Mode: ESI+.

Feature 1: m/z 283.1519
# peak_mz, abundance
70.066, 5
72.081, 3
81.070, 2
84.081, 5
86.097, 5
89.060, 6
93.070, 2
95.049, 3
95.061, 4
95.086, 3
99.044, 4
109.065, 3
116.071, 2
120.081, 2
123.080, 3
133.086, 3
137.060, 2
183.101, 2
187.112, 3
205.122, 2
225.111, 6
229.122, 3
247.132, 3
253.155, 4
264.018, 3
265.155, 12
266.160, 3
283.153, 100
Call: Losses from the precursor: 2 H2O to 247.132. Small ions: 120.081 C8H10N+, 116.071 C5H10NO2+, 95.086 C7H11+, 95.061 C5H7N2+, 93.070 C7H9+, 89.060 C4H9O2+, 86.097 C5H12N+, 84.081 C5H10N+, 81.070 C6H9+, 72.081 C4H10N+, 70.066 C4H8N+. Possible markers: 120.081 (phenylalanine immonium), 89.060 (polyethylene glycol unit), 86.097 (leucine or isoleucine immonium). Eluted at 94 s.

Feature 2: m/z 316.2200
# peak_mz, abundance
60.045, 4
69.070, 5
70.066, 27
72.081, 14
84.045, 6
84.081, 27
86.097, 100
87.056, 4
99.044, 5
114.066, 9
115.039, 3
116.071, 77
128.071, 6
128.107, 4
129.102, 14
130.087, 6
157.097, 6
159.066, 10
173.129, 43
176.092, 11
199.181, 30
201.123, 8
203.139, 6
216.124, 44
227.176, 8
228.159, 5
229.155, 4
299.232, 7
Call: Small ions: 116.071 C5H10NO2+, 86.097 C5H12N+, 84.081 C5H10N+, 84.045 C4H6NO+, 72.081 C4H10N+, 70.066 C4H8N+. Possible markers: 86.097 (leucine or isoleucine immonium), 84.081 (lysine or pipecolate immonium), 70.066 (proline immonium). Eluted at 83 s.

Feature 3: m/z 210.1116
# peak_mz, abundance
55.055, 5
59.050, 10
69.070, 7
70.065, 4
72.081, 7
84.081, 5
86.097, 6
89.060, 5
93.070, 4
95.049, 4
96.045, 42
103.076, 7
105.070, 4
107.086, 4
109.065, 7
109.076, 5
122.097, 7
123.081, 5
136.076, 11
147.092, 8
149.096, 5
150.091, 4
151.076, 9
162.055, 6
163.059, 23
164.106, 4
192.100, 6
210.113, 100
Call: C11H16NO3+; most likely C11H15NO3 as [M+H]+. No structure assigned. Eluted at 84 s.
Peak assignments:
  210.113 C11H16NO3+ (precursor)
  162.055 C9H8NO2+ loss of C2H8O
  151.076 C9H11O2+ loss of C2H5NO
  150.091 C9H12NO+ loss of C2H4O2
  149.096 C10H13O+ loss of CH3NO2
  136.076 C8H10NO+ loss of C3H6O2
  123.081 C8H11O+ loss of C3H5NO2
  122.097 C8H12N+ loss of C3H4O3
  109.065 C7H9O+
  107.086 C8H11+
  105.070 C8H9+
  103.076 C5H11O2+
  96.045 C5H6NO+
  95.049 C6H7O+
  93.070 C7H9+
  86.097 C5H12N+
  84.081 C5H10N+
  72.081 C4H10N+
  70.065 C4H8N+
  69.070 C5H9+
  59.050 C3H7O+
  55.055 C4H7+

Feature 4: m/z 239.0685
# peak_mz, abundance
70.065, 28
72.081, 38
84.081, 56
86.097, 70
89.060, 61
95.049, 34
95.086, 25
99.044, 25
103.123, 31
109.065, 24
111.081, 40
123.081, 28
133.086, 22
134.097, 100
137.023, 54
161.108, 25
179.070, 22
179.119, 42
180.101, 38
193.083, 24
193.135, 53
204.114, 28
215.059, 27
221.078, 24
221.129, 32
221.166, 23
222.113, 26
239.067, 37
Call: Small ions: 134.097 C9H12N+, 103.123 C5H15N2+, 95.086 C7H11+, 89.060 C4H9O2+, 86.097 C5H12N+, 84.081 C5H10N+, 72.081 C4H10N+, 70.065 C4H8N+. Possible markers: 89.060 (polyethylene glycol unit), 86.097 (leucine or isoleucine immonium), 84.081 (lysine or pipecolate immonium). Eluted at 86 s.

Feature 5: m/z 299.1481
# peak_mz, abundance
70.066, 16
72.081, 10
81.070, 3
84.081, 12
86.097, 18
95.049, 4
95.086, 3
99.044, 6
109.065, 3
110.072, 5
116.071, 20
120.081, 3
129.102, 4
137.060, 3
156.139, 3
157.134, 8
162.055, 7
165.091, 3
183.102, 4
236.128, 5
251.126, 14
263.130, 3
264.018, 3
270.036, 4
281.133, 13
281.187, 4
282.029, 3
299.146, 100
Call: Small ions: 120.081 C8H10N+, 116.071 C5H10NO2+, 95.086 C7H11+, 86.097 C5H12N+, 84.081 C5H10N+, 81.070 C6H9+, 72.081 C4H10N+, 70.066 C4H8N+. Possible markers: 86.097 (leucine or isoleucine immonium), 84.081 (lysine or pipecolate immonium), 70.066 (proline immonium). Eluted at 92 s.

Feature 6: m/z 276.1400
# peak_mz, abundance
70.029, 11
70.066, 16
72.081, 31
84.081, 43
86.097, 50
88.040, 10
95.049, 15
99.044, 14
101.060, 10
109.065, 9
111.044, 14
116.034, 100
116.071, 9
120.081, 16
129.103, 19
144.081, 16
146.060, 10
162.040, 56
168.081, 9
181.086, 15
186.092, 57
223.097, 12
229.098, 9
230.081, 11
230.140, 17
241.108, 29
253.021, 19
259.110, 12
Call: Small ions: 144.081 C10H10N+, 120.081 C8H10N+, 86.097 C5H12N+, 84.081 C5H10N+, 72.081 C4H10N+, 70.066 C4H8N+, 70.029 C3H4NO+. Possible markers: 120.081 (phenylalanine immonium), 86.097 (leucine or isoleucine immonium), 84.081 (lysine or pipecolate immonium). Eluted at 85 s.

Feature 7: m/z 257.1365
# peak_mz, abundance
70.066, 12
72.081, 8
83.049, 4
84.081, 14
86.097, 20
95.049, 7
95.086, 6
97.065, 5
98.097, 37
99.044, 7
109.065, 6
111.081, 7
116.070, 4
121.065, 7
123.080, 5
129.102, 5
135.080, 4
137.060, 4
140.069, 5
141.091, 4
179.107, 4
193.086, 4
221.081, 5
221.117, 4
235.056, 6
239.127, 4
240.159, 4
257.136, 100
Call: Losses from the precursor: H2O to 239.127. Small ions: 98.097 C6H12N+, 95.086 C7H11+, 86.097 C5H12N+, 84.081 C5H10N+, 72.081 C4H10N+, 70.066 C4H8N+. Possible markers: 86.097 (leucine or isoleucine immonium), 84.081 (lysine or pipecolate immonium), 70.066 (proline immonium). Eluted at 85 s.

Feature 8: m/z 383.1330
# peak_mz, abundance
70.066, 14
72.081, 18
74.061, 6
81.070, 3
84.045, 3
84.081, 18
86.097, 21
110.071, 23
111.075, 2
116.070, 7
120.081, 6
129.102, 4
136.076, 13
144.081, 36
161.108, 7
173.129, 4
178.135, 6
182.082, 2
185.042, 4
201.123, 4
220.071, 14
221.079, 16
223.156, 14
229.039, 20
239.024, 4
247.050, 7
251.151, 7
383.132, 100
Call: Losses from the precursor: C6H10O5 to 221.079. Small ions: 144.081 C10H10N+, 120.081 C8H10N+, 116.070 C5H10NO2+, 86.097 C5H12N+, 84.081 C5H10N+, 84.045 C4H6NO+, 81.070 C6H9+, 74.061 C3H8NO+, 72.081 C4H10N+, 70.066 C4H8N+. Possible markers: 120.081 (phenylalanine immonium), 86.097 (leucine or isoleucine immonium), 84.081 (lysine or pipecolate immonium). Eluted at 87 s.

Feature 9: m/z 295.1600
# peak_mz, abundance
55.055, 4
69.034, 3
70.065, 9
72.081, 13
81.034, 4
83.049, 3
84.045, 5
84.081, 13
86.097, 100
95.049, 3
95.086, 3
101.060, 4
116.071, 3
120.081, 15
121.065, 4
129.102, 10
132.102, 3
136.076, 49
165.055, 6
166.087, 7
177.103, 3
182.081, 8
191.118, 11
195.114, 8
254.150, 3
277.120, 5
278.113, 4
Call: Small ions: 120.081 C8H10N+, 86.097 C5H12N+, 84.081 C5H10N+, 84.045 C4H6NO+, 72.081 C4H10N+, 70.065 C4H8N+. Possible markers: 86.097 (leucine or isoleucine immonium). Eluted at 85 s.

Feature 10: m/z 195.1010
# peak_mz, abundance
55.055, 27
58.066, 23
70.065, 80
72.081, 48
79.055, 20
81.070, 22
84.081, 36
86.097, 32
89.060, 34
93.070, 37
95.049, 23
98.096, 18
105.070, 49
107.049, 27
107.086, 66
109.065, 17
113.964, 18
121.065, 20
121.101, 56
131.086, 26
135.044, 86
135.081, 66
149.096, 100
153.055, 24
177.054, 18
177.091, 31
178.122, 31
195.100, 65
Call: Losses from the precursor: H2O to 177.091, CH2O2 to 149.096, C2H4O2 to 135.081, CH2O2 + H2O to 131.086. Small ions: 131.086 C10H11+, 107.086 C8H11+, 105.070 C8H9+, 93.070 C7H9+, 89.060 C4H9O2+, 86.097 C5H12N+, 84.081 C5H10N+, 81.070 C6H9+, 79.055 C6H7+, 72.081 C4H10N+, 70.065 C4H8N+, 58.066 C3H8N+, 55.055 C4H7+. Possible markers: 89.060 (polyethylene glycol unit), 86.097 (leucine or isoleucine immonium), 84.081 (lysine or pipecolate immonium). Eluted at 90 s.

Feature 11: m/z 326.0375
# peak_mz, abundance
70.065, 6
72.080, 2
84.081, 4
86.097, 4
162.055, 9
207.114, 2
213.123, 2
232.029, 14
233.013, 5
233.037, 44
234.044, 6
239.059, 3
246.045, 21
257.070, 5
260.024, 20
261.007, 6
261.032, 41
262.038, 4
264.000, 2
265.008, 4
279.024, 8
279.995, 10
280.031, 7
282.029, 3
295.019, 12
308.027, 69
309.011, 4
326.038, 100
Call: [M+H]+ of C11H11N5O3S2, probably Urothion, CSc1c(C(O)CO)sc2nc3nc(N)[nH]c(=O)c3nc12. Eluted at 91 s.
Peak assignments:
  326.038 C11H12N5O3S2+ (precursor)
  309.011 C11H9N4O3S2+ loss of NH3
  308.027 C11H10N5O2S2+ loss of H2O
  295.019 C10H9N5O2S2+•
  280.031 C10H10N5OS2+ loss of CH2O2
  279.995 C9H6N5O2S2+ loss of C2H6O
  279.024 C10H9N5OS2+•
  262.038 C10H8N5O2S+ loss of CH4OS
  261.032 C10H7N5O2S+•
  260.024 C10H6N5O2S+ loss of CH6OS
  246.045 C10H8N5OS+ loss of CH4O2S
  239.059 C9H11N4O2S+ loss of C2HNOS
  234.044 C9H8N5OS+ loss of C2H4O2S
  233.037 C9H7N5OS+•
  233.013 C9H5N4O2S+ loss of C2H7NOS
  232.029 C9H6N5OS+ loss of C2H6O2S
  162.055 C9H8NO2+
  70.065 C4H8N+
Ranked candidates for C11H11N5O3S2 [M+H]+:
  Urothion, CSc1c(C(O)CO)sc2nc3nc(N)[nH]c(=O)c3nc12 (76%)
  not listed (24%)

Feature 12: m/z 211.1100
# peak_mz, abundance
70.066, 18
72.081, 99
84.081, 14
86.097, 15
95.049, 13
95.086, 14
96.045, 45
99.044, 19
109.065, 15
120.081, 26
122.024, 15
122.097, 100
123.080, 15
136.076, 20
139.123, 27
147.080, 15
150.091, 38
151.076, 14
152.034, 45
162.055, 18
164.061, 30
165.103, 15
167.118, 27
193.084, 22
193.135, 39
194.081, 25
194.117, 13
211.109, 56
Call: Small ions: 95.086 C7H11+, 86.097 C5H12N+, 72.081 C4H10N+, 70.066 C4H8N+. Possible markers: 70.066 (proline immonium). Eluted at 89 s.

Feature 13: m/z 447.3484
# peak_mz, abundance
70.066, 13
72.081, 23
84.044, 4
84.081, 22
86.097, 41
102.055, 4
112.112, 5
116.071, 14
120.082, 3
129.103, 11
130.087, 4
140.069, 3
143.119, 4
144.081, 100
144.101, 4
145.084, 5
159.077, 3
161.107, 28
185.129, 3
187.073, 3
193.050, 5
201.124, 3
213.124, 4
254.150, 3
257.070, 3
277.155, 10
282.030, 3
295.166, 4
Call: Small ions: 161.107 C10H13N2+, 144.081 C10H10N+, 116.071 C5H10NO2+, 86.097 C5H12N+, 84.081 C5H10N+, 72.081 C4H10N+, 70.066 C4H8N+. Possible markers: 86.097 (leucine or isoleucine immonium), 84.081 (lysine or pipecolate immonium). Eluted at 85 s.

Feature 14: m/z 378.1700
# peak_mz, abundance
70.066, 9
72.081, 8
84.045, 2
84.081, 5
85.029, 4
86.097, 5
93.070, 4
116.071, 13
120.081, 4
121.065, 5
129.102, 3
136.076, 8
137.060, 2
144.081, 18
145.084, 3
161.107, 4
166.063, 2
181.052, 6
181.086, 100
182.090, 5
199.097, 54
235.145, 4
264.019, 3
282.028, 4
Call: Small ions: 144.081 C10H10N+, 116.071 C5H10NO2+, 86.097 C5H12N+, 84.081 C5H10N+, 72.081 C4H10N+, 70.066 C4H8N+. Eluted at 88 s.

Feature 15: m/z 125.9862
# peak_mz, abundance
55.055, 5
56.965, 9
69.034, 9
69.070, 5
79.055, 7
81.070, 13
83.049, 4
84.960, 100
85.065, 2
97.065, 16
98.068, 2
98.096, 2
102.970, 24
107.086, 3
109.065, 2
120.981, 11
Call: Reads as calcium adduct ion (CaC3H4NO2+). Eluted at 92 s.

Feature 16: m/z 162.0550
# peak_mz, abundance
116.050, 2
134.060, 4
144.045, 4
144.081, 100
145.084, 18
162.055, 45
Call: The ion is C9H8NO2+. Some main peaks are unassigned, so the spectrum may be mixed. Eluted at 91 s.

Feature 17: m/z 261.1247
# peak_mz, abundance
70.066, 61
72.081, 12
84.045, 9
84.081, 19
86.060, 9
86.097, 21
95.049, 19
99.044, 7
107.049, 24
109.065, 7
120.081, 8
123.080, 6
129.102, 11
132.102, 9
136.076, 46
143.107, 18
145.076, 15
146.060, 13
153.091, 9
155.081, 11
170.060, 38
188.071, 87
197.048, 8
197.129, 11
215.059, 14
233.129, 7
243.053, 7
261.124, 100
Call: Tentatively cyclo(tyrosyl-prolyl), O=C1NC(Cc2ccc(O)cc2)C(=O)N2CCCC12 or a related isomer (C14H16N2O3, [M+H]+). Eluted at 87 s.
Peak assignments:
  261.124 C14H17N2O3+ (precursor)
  233.129 C13H17N2O2+ loss of CO
  215.059 C12H9NO3+•
  188.071 C11H10NO2+ loss of C3H7NO
  170.060 C11H8NO+ loss of C3H9NO2
  155.081 C7H11N2O2+
  153.091 C9H13O2+
  146.060 C9H8NO+
  145.076 C9H9N2+
  136.076 C8H10NO+
  129.102 C6H13N2O+
  123.080 C8H11O+
  120.081 C8H10N+
  109.065 C7H9O+
  107.049 C7H7O+
  99.044 C5H7O2+
  95.049 C6H7O+
  86.097 C5H12N+
  86.060 C4H8NO+
  84.081 C5H10N+
  84.045 C4H6NO+
  72.081 C4H10N+
  70.066 C4H8N+
Ranked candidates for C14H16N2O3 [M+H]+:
  cyclo(tyrosyl-prolyl), O=C1NC(Cc2ccc(O)cc2)C(=O)N2CCCC12 (56%)
  not listed (44%)

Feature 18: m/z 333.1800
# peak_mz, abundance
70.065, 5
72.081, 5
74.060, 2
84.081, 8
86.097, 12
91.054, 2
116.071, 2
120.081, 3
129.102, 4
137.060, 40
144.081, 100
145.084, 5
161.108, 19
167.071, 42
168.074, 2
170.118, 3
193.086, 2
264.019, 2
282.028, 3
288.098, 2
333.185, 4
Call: Ion formula probably C18H25N2O4+. Eluted at 87 s.
Peak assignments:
  333.185 C18H25N2O4+ (precursor)
  167.071 C9H11O3+
  161.108 C10H13N2+
  144.081 C10H10N+
  137.060 C8H9O2+
  86.097 C5H12N+
  84.081 C5H10N+
  72.081 C4H10N+
  70.065 C4H8N+

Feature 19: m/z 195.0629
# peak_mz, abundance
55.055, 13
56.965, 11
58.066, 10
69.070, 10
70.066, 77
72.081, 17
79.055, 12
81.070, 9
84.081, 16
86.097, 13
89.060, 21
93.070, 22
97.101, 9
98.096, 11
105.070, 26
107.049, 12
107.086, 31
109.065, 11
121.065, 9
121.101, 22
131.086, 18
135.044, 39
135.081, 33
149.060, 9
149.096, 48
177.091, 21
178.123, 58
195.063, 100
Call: Small ions: 93.070 C7H9+, 89.060 C4H9O2+, 81.070 C6H9+, 79.055 C6H7+, 69.070 C5H9+, 58.066 C3H8N+, 55.055 C4H7+. Possible markers: 89.060 (polyethylene glycol unit). Eluted at 87 s.

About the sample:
Sample origin: Homo sapiens
MS platform: Q Exactive
Study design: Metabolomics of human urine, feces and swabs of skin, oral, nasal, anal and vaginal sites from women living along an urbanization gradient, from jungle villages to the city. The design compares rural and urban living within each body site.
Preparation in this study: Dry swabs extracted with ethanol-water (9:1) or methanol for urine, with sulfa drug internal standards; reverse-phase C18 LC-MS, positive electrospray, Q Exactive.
Method: C18 positive ESI, Q Exactive
Extract: ethanol-water (9:1)
Material: feces
Clinical group: healthy
Dataset: Amerindians UrbanizationGradient
